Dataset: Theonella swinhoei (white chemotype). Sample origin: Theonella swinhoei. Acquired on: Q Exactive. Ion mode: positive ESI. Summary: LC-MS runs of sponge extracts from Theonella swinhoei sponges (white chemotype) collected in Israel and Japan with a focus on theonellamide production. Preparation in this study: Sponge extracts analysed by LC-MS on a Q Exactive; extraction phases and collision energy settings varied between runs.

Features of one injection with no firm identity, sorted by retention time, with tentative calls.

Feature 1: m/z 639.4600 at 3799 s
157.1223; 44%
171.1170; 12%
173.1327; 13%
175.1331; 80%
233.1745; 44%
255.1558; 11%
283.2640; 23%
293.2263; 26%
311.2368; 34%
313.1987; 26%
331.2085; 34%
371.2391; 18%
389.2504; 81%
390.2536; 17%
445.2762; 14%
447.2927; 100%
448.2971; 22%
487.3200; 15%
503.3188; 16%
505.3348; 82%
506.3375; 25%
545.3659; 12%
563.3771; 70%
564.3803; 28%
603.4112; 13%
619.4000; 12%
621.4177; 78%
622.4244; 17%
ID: Fragments with one fitting formula: 173.1327 C13H17+, 171.1170 C13H15+.

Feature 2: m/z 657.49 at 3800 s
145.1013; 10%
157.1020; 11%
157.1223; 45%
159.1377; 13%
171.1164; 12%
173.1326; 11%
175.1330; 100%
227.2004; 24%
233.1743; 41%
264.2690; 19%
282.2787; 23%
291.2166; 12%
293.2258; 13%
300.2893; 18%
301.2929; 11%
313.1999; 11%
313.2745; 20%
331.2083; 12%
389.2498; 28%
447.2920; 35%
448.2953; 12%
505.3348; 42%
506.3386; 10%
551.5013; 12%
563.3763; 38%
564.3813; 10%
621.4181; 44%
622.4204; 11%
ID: Fragments with one fitting formula: 173.1326 C13H17+, 157.1020 C12H13+, 145.1013 C11H13+.

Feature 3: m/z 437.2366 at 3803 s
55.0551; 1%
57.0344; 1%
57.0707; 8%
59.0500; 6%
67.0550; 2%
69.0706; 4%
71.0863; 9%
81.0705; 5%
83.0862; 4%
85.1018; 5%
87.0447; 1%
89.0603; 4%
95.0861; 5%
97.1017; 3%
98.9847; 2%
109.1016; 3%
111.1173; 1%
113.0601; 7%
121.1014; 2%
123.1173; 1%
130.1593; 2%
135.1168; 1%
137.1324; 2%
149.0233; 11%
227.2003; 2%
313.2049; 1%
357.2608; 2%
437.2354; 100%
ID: Fragments with one fitting formula: 137.1324 C10H17+, 135.1168 C10H15+, 130.1593 C8H20N+, 123.1173 C9H15+, 121.1014 C9H13+, 113.0601 C6H9O2+, 111.1173 C8H15+, 109.1016 C8H13+, 97.1017 C7H13+, 95.0861 C7H11+, 89.0603 C4H9O2+, 87.0447 C4H7O2+, 85.1018 C6H13+, 83.0862 C6H11+, 81.0705 C6H9+, 71.0863 C5H11+, 69.0706 C5H9+, 67.0550 C5H7+, 59.0500 C3H7O+, 57.0707 C4H9+, 57.0344 C3H5O+, 55.0551 C4H7+.

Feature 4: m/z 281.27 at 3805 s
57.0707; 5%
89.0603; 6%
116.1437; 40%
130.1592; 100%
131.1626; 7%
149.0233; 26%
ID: Fragments with one fitting formula: 130.1592 C8H20N+, 116.1437 C7H18N+, 57.0707 C4H9+.

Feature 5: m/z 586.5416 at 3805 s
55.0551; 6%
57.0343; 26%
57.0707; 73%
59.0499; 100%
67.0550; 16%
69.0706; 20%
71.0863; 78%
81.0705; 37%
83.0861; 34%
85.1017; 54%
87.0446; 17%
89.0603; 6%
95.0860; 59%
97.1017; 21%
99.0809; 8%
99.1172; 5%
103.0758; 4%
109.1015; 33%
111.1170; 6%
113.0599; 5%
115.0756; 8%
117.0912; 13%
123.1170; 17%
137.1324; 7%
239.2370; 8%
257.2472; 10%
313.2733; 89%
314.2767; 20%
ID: Fragments with one fitting formula: 137.1324 C10H17+, 123.1170 C9H15+, 113.0599 C6H9O2+, 111.1170 C8H15+, 109.1015 C8H13+, 99.0809 C6H11O+, 97.1017 C7H13+, 95.0860 C7H11+, 89.0603 C4H9O2+, 87.0446 C4H7O2+, 85.1017 C6H13+, 83.0861 C6H11+, 81.0705 C6H9+, 71.0863 C5H11+, 69.0706 C5H9+, 67.0550 C5H7+, 59.0499 C3H7O+, 57.0707 C4H9+, 57.0343 C3H5O+, 55.0551 C4H7+.

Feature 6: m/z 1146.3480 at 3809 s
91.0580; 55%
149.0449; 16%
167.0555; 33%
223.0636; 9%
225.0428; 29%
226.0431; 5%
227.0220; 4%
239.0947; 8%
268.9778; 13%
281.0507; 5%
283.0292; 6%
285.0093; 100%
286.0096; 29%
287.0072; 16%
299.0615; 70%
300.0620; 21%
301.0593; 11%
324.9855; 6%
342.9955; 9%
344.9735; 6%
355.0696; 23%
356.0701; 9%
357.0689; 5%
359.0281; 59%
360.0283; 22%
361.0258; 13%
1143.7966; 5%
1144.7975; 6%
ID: Likely siloxane background ion. (p = 0.95)

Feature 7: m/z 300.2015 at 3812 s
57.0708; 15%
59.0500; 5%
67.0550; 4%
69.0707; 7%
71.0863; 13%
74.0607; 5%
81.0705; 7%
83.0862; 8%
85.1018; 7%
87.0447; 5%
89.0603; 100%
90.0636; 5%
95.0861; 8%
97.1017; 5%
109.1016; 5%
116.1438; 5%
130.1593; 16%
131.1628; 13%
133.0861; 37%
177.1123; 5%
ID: Fragments with one fitting formula: 130.1593 C8H20N+, 109.1016 C8H13+, 97.1017 C7H13+, 95.0861 C7H11+, 89.0603 C4H9O2+, 85.1018 C6H13+, 83.0862 C6H11+, 81.0705 C6H9+, 74.0607 C3H8NO+, 71.0863 C5H11+, 69.0707 C5H9+, 57.0708 C4H9+.

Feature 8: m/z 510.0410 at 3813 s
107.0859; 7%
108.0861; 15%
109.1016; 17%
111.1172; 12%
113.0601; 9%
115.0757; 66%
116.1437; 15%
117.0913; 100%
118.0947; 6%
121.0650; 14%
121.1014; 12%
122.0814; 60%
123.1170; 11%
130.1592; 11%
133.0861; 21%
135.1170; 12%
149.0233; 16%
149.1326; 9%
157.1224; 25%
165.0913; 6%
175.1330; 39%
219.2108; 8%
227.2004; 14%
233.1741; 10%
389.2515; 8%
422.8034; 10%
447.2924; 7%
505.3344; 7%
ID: Fragments with one fitting formula: 149.1326 C11H17+, 135.1170 C10H15+, 130.1592 C8H20N+, 123.1170 C9H15+, 122.0814 C4H12NO3+, 121.1014 C9H13+, 121.0650 C8H9O+, 117.0913 C6H13O2+, 116.1437 C7H18N+, 115.0757 C6H11O2+, 113.0601 C6H9O2+, 111.1172 C8H15+, 109.1016 C8H13+, 107.0859 C8H11+.
